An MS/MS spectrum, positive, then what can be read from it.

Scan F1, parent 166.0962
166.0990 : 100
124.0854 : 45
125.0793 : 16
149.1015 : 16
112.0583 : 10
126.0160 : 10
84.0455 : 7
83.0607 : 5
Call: Losses from the precursor: C2H2O to 124.0854. No confident formula. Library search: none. tR 781 s.

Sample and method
Organism or sample type: Homo sapiens
Acquired on: maXis
Run details: blank injection
Sample metadata: method: Bruker maXis Impact II, C18 reversed-phase LC-MS/MS; clinical group: cystic fibrosis; material: sputum; extract: ethyl acetate and methanol
Project: Longitudinal CF Sputum Samples
Keywords: Cystic Fibrosis
